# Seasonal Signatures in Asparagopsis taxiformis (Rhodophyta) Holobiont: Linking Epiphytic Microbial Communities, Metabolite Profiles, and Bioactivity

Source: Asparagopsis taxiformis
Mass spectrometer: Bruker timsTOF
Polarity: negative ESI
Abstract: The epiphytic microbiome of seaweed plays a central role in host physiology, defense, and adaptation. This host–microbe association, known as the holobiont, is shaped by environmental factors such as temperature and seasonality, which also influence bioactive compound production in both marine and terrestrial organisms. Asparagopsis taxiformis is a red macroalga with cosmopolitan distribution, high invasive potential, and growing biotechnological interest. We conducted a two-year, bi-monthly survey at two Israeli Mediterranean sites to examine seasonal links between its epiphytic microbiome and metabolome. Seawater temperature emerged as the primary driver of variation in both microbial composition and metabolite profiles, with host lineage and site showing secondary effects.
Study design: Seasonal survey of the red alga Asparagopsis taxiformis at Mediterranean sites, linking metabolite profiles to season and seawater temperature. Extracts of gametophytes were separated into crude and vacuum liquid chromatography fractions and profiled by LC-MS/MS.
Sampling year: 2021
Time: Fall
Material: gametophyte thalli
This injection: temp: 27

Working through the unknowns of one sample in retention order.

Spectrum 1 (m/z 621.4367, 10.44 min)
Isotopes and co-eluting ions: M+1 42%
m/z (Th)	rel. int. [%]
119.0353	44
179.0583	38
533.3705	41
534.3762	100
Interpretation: Ion formula probably C36H61O8-. A better scan would help confirm this.

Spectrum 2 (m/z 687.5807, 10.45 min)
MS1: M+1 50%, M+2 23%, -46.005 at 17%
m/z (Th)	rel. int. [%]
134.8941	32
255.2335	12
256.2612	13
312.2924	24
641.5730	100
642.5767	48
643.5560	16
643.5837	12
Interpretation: Reads as inorganic or metal-containing ion.

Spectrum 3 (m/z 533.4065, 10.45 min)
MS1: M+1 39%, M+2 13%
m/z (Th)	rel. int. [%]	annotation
473.3834	100	C27H53O6- (loss of C2H4O2)
474.3878	39
475.3856	7
Interpretation: Ion formula probably C29H57O8-. This ion alone may not settle the call.

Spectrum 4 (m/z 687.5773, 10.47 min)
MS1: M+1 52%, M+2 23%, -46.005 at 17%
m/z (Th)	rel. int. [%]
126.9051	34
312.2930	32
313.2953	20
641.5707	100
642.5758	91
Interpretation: Ion formula probably C40H79O8-. A better scan would help confirm this.

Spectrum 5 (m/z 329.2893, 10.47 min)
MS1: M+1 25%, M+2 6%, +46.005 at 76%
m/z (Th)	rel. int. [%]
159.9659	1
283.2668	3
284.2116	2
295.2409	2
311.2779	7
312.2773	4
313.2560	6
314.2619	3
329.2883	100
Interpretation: Ion formula probably C20H41OS-. A better scan would help confirm this.

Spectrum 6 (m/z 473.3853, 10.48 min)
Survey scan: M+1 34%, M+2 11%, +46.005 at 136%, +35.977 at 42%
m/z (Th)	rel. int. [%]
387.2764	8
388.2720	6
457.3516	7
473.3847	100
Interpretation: Ion formula probably C27H53O6-. A better scan would help confirm this.

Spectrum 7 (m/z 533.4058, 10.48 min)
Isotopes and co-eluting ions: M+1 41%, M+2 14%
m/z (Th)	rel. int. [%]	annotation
473.3846	100	C27H53O6- (loss of C2H4O2)
474.3875	33
475.3814	9
Interpretation: Ion formula probably C29H57O8-. This ion alone may not settle the call.

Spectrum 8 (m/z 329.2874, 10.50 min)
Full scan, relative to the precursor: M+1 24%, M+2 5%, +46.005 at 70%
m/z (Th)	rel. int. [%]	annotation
283.2624	5
311.2780	11	C20H39S- (loss of H2O)
312.2821	3
313.2575	10	C19H37OS- (loss of CH4)
329.2884	100	C20H41OS- precursor
Interpretation: Ion formula probably C20H41OS-. A better scan would help confirm this.

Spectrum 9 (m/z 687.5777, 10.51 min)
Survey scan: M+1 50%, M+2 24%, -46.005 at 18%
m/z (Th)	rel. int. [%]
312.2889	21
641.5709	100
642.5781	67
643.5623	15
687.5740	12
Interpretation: Reads as inorganic or metal-containing ion.

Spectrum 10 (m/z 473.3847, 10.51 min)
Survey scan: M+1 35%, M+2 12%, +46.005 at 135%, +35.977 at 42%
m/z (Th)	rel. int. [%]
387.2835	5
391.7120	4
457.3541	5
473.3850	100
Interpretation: Ion formula probably C27H53O6-. A better scan would help confirm this.

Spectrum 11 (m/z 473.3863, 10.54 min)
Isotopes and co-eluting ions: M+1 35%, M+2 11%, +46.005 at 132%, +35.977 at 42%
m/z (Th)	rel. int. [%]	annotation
219.0874	24	C9H15O6-
387.2738	9	C21H39O6- (loss of C6H14)
457.3518	10	C26H49O6- (loss of CH4)
473.3853	100	C27H53O6- precursor
Interpretation: Ion formula probably C27H53O6-. A better scan would help confirm this.

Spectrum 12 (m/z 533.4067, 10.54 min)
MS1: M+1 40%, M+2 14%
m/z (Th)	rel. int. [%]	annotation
473.3854	100	C27H53O6- (loss of C2H4O2)
474.3876	35
475.3854	9
Interpretation: Ion formula probably C29H57O8-. This ion alone may not settle the call.

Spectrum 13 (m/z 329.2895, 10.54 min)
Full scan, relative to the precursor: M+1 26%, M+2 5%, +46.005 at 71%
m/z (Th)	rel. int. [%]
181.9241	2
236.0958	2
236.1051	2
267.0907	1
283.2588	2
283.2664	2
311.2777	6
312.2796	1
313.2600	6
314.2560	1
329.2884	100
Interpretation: Ion formula probably C19H38NO3-. What was isolated is the M+1 isotope of that ion.

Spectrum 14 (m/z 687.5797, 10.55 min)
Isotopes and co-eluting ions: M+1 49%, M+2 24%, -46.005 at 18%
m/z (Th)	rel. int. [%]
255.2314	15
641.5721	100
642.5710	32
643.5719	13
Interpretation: Reads as inorganic or metal-containing ion.

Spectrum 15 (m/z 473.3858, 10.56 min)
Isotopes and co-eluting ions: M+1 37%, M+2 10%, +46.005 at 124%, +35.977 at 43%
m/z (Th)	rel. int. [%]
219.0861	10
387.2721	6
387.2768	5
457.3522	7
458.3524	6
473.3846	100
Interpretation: Ion formula probably C27H53O6-. A better scan would help confirm this.

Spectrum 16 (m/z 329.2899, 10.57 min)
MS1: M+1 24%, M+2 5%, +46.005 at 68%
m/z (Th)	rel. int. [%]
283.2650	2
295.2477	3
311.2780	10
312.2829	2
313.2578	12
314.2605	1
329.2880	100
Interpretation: Ion formula probably C19H38NO3-. What was isolated is the M+1 isotope of that ion.

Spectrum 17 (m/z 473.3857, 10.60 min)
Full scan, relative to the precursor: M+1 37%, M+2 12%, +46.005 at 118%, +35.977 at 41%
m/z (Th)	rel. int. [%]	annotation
143.1011	6
219.0877	7	C9H15O6-
387.2718	9
457.3525	17	C26H49O6- (loss of CH4)
458.3586	6
473.3840	100	C27H53O6- precursor
Interpretation: Ion formula probably C27H53O6-. A better scan would help confirm this.

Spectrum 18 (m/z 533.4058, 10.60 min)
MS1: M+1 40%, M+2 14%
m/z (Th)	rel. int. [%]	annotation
473.3842	100	C27H53O6- (loss of C2H4O2)
474.3863	39
475.3817	6
Interpretation: Ion formula probably C29H57O8-. This ion alone may not settle the call.

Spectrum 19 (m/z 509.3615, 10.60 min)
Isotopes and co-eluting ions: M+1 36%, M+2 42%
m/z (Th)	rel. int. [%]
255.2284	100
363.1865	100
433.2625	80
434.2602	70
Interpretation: Ion formula probably C33H49O4-. A better scan would help confirm this. Much of the strong signal is not assigned to this ion.

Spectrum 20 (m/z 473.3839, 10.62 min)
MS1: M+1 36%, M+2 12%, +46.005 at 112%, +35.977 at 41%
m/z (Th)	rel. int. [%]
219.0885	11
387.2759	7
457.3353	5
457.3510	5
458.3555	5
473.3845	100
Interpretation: The ion is C27H53O6-. A better scan would help confirm this.

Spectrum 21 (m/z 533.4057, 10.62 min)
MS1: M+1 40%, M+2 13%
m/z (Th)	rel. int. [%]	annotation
473.3842	100	C27H53O6- (loss of C2H4O2)
474.3856	30
475.3904	7
Interpretation: Ion formula probably C29H57O8-. This ion alone may not settle the call.

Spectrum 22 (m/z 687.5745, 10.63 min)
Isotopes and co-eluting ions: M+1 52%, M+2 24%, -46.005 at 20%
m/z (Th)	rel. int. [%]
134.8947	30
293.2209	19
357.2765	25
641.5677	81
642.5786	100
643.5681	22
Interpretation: Reads as inorganic or metal-containing ion.
